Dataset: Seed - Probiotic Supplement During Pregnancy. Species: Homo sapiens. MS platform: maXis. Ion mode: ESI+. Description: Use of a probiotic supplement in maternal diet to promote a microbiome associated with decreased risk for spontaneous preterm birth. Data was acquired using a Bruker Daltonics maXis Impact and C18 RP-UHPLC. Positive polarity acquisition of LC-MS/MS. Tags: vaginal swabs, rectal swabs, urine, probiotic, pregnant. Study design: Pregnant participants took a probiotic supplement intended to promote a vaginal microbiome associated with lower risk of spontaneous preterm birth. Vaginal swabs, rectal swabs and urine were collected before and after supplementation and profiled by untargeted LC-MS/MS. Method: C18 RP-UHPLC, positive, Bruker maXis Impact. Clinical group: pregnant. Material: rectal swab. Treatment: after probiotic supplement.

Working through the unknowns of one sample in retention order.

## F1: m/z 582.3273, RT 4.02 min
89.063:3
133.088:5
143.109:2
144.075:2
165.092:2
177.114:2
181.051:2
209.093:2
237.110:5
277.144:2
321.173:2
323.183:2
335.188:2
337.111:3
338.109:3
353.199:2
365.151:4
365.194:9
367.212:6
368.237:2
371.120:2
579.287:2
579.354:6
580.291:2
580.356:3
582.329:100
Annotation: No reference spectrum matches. Formula: undetermined. Low-mass fragments fit 144.075 C5H10N3O2+, 143.109 C8H15O2+.

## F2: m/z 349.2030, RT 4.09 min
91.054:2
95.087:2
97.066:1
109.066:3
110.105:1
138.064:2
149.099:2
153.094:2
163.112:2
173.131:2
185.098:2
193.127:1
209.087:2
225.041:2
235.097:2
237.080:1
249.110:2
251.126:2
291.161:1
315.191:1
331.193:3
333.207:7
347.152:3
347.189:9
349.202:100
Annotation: Ion formula probably C18H30NaO5+. Another ion of the same compound would help confirm this.

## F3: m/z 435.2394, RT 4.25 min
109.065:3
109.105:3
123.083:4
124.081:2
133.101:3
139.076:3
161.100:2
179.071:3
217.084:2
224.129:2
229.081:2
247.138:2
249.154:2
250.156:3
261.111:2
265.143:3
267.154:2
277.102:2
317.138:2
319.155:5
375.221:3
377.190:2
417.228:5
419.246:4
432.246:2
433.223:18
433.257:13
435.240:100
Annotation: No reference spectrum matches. Formula: undetermined. Neutral losses: H2O to 417.228, C2H4O2 to 375.221.

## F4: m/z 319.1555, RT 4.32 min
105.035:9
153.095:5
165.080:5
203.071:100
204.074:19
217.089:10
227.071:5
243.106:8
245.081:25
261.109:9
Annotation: Ion formula probably C18H23O5+.
Peaks:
- 245.081: C14H13O4+ loss of C4H10O
- 203.071: C12H11O3+
- 105.035: C7H5O+

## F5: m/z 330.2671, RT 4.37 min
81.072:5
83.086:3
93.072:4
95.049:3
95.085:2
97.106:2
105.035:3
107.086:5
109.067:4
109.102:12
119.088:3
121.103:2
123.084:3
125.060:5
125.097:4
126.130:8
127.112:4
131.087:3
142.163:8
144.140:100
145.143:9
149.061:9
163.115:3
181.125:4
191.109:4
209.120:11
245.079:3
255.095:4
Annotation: Ion formula probably C18H36NO4+. A better scan would help confirm this.
Peaks:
- 149.061: C9H9O2+
- 144.140: C8H18NO+
- 125.060: C7H9O2+
- 109.102: C8H13+
- 107.086: C8H11+
- 81.072: C6H9+

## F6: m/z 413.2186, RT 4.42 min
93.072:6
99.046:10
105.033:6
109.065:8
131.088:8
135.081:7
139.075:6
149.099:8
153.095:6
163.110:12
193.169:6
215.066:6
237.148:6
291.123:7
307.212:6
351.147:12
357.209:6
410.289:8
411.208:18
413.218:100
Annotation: Ion formula probably C19H34NaO8+. Another ion of the same compound would help confirm this.

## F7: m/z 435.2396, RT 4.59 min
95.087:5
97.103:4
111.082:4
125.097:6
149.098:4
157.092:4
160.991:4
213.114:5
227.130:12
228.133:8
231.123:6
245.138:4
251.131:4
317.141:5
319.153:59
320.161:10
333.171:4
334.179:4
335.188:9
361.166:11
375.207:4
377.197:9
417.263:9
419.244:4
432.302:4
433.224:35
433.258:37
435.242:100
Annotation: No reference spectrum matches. Formula: undetermined. Low-mass fragments fit 111.082 C7H11O+, 95.087 C7H11+.

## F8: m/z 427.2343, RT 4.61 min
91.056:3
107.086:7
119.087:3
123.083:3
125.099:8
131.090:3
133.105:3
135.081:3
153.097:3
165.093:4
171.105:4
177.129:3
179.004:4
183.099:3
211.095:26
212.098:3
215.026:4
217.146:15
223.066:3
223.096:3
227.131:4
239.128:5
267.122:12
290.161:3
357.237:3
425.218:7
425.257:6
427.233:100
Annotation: Ion formula probably C20H36NaO8+. Another ion of the same compound would help confirm this.
